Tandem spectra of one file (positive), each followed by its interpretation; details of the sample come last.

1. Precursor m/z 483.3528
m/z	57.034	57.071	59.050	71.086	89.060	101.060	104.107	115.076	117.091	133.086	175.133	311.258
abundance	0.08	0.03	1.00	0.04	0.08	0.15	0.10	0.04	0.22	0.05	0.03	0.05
assignment	C3H5O+	-	C3H7O+	C5H11+	C4H9O2+	C5H9O2+	-	-	C6H13O2+	C6H13O3+	-	-
Identity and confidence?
Ion C24H51O9+, likely [M+H]+ of C24H50O9; structure open. Confidence 0.86. Retention time: 23.9 min.
Ranked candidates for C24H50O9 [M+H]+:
  0.30 PPG (8), CC(O)COC(C)COC(C)COC(C)COC(C)COC(C)COC(C)COC(C)CO
  0.09 CC(O)COC(C)COC(C)COC(C)COCC(C)OCC(C)OCC(C)OCC(C)O
  0.61 not listed

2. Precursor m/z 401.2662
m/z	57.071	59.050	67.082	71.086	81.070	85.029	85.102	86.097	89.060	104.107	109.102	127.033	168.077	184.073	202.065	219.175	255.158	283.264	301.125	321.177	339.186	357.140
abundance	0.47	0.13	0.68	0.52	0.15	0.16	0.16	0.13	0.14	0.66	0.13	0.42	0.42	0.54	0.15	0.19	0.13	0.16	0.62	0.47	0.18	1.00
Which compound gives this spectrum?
Small ions: 168.077 C7H10N3O2+, 109.102 C8H13+, 104.107 C5H14NO+, 89.060 C4H9O2+, 86.097 C5H12N+, 85.102 C6H13+, 85.029 C4H5O2+, 81.070 C6H9+, 71.086 C5H11+, 59.050 C3H7O+. Possible markers: 104.107 (choline). Retention time: 23.9 min.

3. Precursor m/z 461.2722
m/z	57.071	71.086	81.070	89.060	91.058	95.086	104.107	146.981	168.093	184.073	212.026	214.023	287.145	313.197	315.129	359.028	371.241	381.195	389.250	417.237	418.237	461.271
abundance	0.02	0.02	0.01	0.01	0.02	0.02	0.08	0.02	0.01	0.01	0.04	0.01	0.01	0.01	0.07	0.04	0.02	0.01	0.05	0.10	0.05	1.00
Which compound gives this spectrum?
Best ion formula, uncertain: C21H42NaO9+. This scan alone may not settle the call. Retention time: 23.9 min.

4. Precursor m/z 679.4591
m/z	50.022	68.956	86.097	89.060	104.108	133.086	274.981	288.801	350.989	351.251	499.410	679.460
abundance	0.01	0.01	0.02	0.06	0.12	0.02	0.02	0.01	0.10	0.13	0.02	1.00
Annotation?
Small ions: 133.086 C6H13O3+, 104.108 C5H14NO+, 89.060 C4H9O2+, 86.097 C5H12N+. Possible markers: 133.086 (polyethylene glycol unit), 104.108 (choline), 89.060 (polyethylene glycol unit). Retention time: 23.9 min.

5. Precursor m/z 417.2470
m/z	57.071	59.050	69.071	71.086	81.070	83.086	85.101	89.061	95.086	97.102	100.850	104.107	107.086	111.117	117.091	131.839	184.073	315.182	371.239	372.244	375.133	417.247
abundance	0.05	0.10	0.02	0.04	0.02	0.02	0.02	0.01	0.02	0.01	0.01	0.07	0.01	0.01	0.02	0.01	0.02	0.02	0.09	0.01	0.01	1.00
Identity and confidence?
Small ions: 117.091 C6H13O2+, 111.117 C8H15+, 107.086 C8H11+, 104.107 C5H14NO+, 97.102 C7H13+, 95.086 C7H11+, 85.101 C6H13+, 83.086 C6H11+, 81.070 C6H9+, 71.086 C5H11+, 69.071 C5H9+. Possible markers: 104.107 (choline). Retention time: 24.0 min.

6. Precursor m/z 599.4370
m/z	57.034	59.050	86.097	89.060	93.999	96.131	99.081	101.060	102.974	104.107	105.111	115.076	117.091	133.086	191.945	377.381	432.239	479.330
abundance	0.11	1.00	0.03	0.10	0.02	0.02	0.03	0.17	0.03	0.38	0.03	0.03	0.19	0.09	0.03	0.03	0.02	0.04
assignment	C3H5O+	C3H7O+	-	C4H9O2+	-	-	-	C5H9O2+	-	-	-	-	C6H13O2+	C6H13O3+	-	-	-	-
What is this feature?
[M+H]+ of C30H62O11; a weak lead is CC(O)COC(C)COC(C)COC(C)COC(C)COCC(C)OCC(C)OCC(C)OCC(C)OCC(C)O or something close to it. Class: Organooxygen compounds. Confidence 0.51. Retention time: 24.0 min.
Ranked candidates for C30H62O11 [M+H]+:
  0.30 PPG (10), CC(O)COC(C)COC(C)COC(C)COC(C)COC(C)COC(C)COC(C)COC(C)COC(C)CO
  0.09 CC(O)COC(C)COC(C)COC(C)COC(C)COCC(C)OCC(C)OCC(C)OCC(C)OCC(C)O
  0.61 not listed

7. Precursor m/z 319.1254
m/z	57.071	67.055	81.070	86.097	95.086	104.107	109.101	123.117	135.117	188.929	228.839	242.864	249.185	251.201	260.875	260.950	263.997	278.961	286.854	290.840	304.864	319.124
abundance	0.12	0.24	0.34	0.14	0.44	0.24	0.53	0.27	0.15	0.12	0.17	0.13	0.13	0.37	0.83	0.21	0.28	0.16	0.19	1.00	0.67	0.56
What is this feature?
Small ions: 135.117 C10H15+, 123.117 C9H15+, 109.101 C8H13+, 104.107 C5H14NO+, 95.086 C7H11+, 86.097 C5H12N+, 81.070 C6H9+, 67.055 C5H7+. Possible markers: 104.107 (choline). Retention time: 24.0 min.

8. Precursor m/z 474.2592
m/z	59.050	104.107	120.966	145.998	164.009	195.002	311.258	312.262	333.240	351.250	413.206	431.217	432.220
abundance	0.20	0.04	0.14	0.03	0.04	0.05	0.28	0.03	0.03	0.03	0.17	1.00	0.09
assignment	C3H7O+	-	-	-	-	-	C19H35O3+	-	-	-	C19H35NaO6P+ loss of C2H7NO	C19H37NaO7P+ loss of C2H5N	-
Annotation?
Tentatively the lipid LPE 16:1 (C21H42NO7P, [M+Na]+). Confidence 0.52. Retention time: 24.0 min.

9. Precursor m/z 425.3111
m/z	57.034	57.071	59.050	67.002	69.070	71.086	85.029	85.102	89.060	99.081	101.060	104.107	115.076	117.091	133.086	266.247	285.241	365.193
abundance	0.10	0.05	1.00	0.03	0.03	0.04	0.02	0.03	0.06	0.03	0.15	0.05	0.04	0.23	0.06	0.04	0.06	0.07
assignment	C3H5O+	C4H9+	C3H7O+	-	-	-	-	-	C4H9O2+ from *COC(C)CO	-	C5H9O2+	-	-	C6H13O2+	C6H13O3+	-	-	-
What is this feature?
[M+H]+ of C21H44O8, probably PPG (7), CC(O)COC(C)COC(C)COC(C)COC(C)COC(C)COC(C)CO. Confidence 0.70. Retention time: 24.0 min.
Ranked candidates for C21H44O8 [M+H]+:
  0.70 PPG (7), CC(O)COC(C)COC(C)COC(C)COC(C)COC(C)COC(C)CO
  0.30 not listed

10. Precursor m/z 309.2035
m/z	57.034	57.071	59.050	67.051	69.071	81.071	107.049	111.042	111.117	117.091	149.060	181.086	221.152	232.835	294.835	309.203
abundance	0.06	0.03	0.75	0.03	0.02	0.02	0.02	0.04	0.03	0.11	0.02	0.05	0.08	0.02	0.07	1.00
assignment	C3H5O+	-	C3H7O+	-	-	-	-	C4H8NaO2+	C8H15+	C6H13O2+	-	-	C12H22NaO2+ loss of C4H8O2	-	-	precursor
Identity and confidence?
[M+Na]+ of C16H30O4; best candidate, uncertain: 2,2,4-Trimethyl-1,3-pentadienol diisobutyrate, CC(C)C(=O)OCC(C)(C)C(OC(=O)C(C)C)C(C)C. Confidence 0.52. Retention time: 24.0 min.
Ranked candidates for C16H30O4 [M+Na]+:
  0.52 2,2,4-Trimethyl-1,3-pentadienol diisobutyrate, CC(C)C(=O)OCC(C)(C)C(OC(=O)C(C)C)C(C)C
  0.48 not listed

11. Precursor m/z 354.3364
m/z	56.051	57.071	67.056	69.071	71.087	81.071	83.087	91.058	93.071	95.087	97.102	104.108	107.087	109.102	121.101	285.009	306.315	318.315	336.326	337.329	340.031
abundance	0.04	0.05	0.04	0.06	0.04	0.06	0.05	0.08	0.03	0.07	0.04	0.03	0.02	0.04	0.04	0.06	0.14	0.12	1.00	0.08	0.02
assignment	-	-	-	-	-	-	-	-	-	-	-	-	-	-	-	-	-	-	C22H42NO+ loss of H2O	-	-
Annotation?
Tentatively the lipid SPB 22:2;O2 (C22H43NO2, [M+H]+). This scan alone may not settle the call. Confidence 0.51. Retention time: 24.0 min.

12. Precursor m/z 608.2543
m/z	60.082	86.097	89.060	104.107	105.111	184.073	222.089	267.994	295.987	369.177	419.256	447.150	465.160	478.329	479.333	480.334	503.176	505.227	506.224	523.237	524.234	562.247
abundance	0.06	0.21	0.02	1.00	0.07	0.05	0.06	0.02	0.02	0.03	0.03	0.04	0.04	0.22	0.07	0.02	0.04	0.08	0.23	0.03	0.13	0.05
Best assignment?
Small ions: 104.107 C5H14NO+, 86.097 C5H12N+. Possible markers: 104.107 (choline). Retention time: 24.0 min.

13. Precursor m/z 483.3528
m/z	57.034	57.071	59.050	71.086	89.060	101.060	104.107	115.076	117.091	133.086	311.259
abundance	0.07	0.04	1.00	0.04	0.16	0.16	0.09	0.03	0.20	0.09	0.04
assignment	C3H5O+	-	C3H7O+	-	C4H9O2+	C5H9O2+	-	-	C6H13O2+	C6H13O3+	-
What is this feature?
[M+H]+ of C24H50O9; probably PPG (8), CC(O)COC(C)COC(C)COC(C)COC(C)COC(C)COC(C)COC(C)CO or a near isomer. Class: Organooxygen compounds. Confidence 0.90. Retention time: 24.0 min.
Ranked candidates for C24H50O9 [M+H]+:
  0.25 PPG (8), CC(O)COC(C)COC(C)COC(C)COC(C)COC(C)COC(C)COC(C)CO
  0.12 CC(O)COC(C)COC(C)COC(C)COCC(C)OCC(C)OCC(C)OCC(C)O
  0.63 not listed

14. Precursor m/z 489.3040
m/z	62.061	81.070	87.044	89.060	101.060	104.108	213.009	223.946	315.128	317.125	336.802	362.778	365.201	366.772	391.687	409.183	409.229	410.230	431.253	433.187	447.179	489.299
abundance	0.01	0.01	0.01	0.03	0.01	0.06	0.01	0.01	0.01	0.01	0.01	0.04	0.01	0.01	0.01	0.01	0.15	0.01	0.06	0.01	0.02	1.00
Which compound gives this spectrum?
Small ions: 104.108 C5H14NO+, 101.060 C5H9O2+, 89.060 C4H9O2+, 87.044 C4H7O2+, 81.070 C6H9+. Possible markers: 104.108 (choline), 89.060 (polyethylene glycol unit). Retention time: 24.0 min.

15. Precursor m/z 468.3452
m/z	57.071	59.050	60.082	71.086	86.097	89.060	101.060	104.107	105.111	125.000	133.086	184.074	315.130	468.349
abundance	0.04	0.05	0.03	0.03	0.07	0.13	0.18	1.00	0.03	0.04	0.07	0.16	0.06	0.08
assignment	-	C3H7O+	-	-	C5H12N+	-	C5H9O2+	C5H14NO+	-	-	-	C5H15NO4P+	-	precursor
Annotation?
Probably LPC O-15:0, C23H50NO6P, as [M+H]+. Confidence 0.86. Retention time: 24.0 min.

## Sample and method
Source: Bathymodiolus puteoserpentis
Acquired on: Q Exactive
Preparation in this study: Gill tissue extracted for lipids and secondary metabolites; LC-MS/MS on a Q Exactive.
Material: gill tissue
Study: Bathymodiolus comp
